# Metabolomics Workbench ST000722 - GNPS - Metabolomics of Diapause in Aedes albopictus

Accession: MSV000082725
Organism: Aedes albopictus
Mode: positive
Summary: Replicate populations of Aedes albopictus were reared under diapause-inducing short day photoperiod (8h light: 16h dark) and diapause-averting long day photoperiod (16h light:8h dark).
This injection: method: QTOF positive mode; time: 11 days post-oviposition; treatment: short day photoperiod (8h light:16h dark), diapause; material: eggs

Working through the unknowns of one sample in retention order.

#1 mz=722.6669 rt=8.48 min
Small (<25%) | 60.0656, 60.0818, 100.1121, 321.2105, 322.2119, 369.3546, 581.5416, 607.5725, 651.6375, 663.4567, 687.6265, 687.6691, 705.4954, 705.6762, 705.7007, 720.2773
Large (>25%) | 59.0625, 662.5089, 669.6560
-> Ion formula probably C45H88NO5+.

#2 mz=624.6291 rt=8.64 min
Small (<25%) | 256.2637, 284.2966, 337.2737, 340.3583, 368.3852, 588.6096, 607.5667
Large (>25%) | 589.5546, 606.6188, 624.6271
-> Tentatively the lipid Cer 40:0;O2 (C40H81NO3, [M+H]+).
Assigned peaks: m/z 256.2637 C16H34NO+; m/z 340.3583 C22H46NO+; m/z 588.6096 C40H78NO+ (loss of 2 H2O); m/z 606.6188 C40H80NO2+ (loss of H2O); m/z 624.6271 C40H82NO3+ precursor

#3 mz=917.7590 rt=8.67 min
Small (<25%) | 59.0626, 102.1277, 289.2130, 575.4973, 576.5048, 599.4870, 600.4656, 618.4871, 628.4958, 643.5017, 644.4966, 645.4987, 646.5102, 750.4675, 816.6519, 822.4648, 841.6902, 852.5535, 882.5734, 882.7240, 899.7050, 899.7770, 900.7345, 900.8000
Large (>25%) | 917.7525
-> Neutral losses: NH3 to 900.7345, H2O + NH3 to 882.7240. Formula: undetermined. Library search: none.

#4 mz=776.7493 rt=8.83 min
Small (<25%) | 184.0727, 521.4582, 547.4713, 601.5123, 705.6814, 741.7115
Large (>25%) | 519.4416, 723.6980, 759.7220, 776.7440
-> Likely formula C50H94O4 ([M+NH4]+, ion C50H98NO4+). Class: Fatty Acyls.
Candidates for C50H94O4 [M+NH4]+, with the chance of each: 32-[(9Z,12Z)-octadeca-9,12-dienoyl]oxydotriacontanoic acid, CCCCCC=CCC=CCCCCCCCC(=O)OCCCCCCCCCCCCCCCCCCCCCCCCCCCCCCCC(=O)O: 0.18; not listed: 0.82
Assigned peaks: m/z 521.4582 C33H61O4+; m/z 723.6980 C50H91O2+ (loss of 2 H2O + NH3); m/z 741.7115 C50H93O3+ (loss of H2O + NH3); m/z 759.7220 C50H95O4+ (loss of NH3); m/z 776.7440 C50H98NO4+ precursor

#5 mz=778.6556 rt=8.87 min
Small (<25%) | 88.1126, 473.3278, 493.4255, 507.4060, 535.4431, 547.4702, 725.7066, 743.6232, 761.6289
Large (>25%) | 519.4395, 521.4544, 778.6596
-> Neutral losses: NH3 to 761.6289. Fragments with one fitting formula: 88.1126 C5H14N+. Formula: undetermined. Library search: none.

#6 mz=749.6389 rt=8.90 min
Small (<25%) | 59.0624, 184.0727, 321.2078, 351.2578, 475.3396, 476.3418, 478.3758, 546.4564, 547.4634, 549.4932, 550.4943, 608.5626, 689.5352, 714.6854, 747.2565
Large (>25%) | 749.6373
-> The ion is C45H85N2O6+. This ion alone may not settle the call.

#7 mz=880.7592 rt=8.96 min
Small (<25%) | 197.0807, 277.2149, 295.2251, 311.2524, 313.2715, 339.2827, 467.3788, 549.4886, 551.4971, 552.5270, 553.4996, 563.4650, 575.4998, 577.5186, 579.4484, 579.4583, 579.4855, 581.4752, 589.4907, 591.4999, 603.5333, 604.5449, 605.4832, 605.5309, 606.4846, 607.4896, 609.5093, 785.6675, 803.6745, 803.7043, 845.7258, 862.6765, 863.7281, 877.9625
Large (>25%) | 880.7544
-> Ion formula probably C53H102NO8+.
Assigned peaks: m/z 197.0807 C10H13O4+; m/z 277.2149 C18H29O2+; m/z 295.2251 C18H31O3+; m/z 313.2715 C19H37O3+; m/z 549.4886 C35H65O4+; m/z 563.4650 C35H63O5+; m/z 575.4998 C37H67O4+; m/z 577.5186 C37H69O4+; m/z 579.4583 C35H63O6+; m/z 581.4752 C35H65O6+; m/z 591.4999 C37H67O5+; m/z 603.5333 C39H71O4+; m/z 604.5449 C39H72O4+•; m/z 605.5309 C35H73O7+; m/z 606.4846 C37H66O6+•; m/z 607.4896 C37H67O6+; m/z 609.5093 C37H69O6+; m/z 785.6675 C50H89O6+ (loss of C3H13NO2); m/z 803.6745 C50H91O7+ (loss of C3H11NO); m/z 845.7258 C53H97O7+ (loss of H2O + NH3); m/z 863.7281 C53H99O8+ (loss of NH3); m/z 880.7544 C53H102NO8+ precursor

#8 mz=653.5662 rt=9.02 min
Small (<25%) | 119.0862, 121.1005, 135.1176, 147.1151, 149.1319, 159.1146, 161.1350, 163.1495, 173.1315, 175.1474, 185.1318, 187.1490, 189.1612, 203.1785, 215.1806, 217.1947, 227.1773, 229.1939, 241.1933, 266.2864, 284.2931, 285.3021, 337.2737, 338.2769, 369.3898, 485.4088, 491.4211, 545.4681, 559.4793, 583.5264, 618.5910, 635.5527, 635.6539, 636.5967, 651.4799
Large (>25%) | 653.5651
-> Neutral losses: H2O to 635.5527. Fragments with one fitting formula: 173.1315 C13H17+, 149.1319 C11H17+, 135.1176 C10H15+, 121.1005 C9H13+. Formula: undetermined. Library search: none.
